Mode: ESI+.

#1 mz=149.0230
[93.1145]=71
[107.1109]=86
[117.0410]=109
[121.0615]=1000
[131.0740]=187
Ion formula probably C8H5O3+. This scan alone may not settle the call. Much of the strong signal is not assigned to this ion. RT = 446 s

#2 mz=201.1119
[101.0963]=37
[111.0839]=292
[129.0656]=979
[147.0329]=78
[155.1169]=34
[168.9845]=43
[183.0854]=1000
Ion formula probably C10H17O4+. This scan alone may not settle the call. Much of the strong signal is not assigned to this ion. RT = 446 s

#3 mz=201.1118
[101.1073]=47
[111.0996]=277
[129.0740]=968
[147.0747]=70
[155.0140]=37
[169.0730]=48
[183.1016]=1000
Ion formula probably C10H17O4+. This scan alone may not settle the call. Much of the strong signal is not assigned to this ion. RT = 444 s

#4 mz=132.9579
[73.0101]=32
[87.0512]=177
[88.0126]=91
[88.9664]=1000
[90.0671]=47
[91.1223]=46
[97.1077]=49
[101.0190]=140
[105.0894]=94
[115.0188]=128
Likely inorganic or metal-containing ion. This scan alone may not settle the call. RT = 445 s

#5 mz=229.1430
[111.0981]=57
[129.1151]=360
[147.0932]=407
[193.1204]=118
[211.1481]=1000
Composition C12H21O4+; not identified further. This scan alone may not settle the call. Much of the strong signal is not assigned to this ion. RT = 444 s

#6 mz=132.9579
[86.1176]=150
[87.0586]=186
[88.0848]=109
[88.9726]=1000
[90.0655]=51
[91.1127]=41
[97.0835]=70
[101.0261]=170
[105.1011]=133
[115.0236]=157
Likely inorganic or metal-containing ion. This scan alone may not settle the call. RT = 446 s

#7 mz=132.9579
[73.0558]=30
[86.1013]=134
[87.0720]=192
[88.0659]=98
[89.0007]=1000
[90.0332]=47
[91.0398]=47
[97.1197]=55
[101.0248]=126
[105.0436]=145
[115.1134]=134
Likely inorganic or metal-containing ion. This scan alone may not settle the call. RT = 443 s

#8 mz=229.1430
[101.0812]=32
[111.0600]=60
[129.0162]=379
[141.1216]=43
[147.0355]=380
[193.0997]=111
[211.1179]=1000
Ion formula probably C12H21O4+. This scan alone may not settle the call. Much of the strong signal is not assigned to this ion. RT = 447 s

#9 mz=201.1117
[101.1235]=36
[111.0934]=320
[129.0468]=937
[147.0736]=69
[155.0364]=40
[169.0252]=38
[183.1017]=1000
Ion formula probably C10H17O4+. This scan alone may not settle the call. Much of the strong signal is not assigned to this ion. RT = 445 s

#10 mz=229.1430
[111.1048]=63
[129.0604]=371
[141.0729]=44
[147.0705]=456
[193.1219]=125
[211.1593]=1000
Ion formula probably C12H21O4+. This scan alone may not settle the call. Much of the strong signal is not assigned to this ion. RT = 443 s

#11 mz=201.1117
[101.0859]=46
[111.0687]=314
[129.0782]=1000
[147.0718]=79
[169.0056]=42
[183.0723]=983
Ion formula probably C10H17O4+. This scan alone may not settle the call. Much of the strong signal is not assigned to this ion. RT = 447 s

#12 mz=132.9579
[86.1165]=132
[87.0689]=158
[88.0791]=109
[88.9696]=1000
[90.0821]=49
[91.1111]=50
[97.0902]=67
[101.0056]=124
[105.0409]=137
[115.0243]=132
Likely inorganic or metal-containing ion. This scan alone may not settle the call. RT = 444 s

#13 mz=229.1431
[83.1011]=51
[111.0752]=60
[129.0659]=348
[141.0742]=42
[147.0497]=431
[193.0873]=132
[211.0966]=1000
Ion formula probably C12H21O4+. This scan alone may not settle the call. Much of the strong signal is not assigned to this ion. RT = 446 s

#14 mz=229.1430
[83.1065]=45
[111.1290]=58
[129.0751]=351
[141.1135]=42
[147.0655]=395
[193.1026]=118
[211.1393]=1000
Ion formula probably C12H21O4+. This scan alone may not settle the call. Much of the strong signal is not assigned to this ion. RT = 448 s

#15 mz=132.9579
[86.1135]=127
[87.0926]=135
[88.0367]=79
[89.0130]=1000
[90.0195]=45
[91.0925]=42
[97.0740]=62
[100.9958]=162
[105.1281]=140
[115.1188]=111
Likely inorganic or metal-containing ion. This scan alone may not settle the call. RT = 447 s

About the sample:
Mass spectrometer: LTQ Orbitrap Velos (Thermo Scientific)
Run details: run type: pooled QC
Dataset: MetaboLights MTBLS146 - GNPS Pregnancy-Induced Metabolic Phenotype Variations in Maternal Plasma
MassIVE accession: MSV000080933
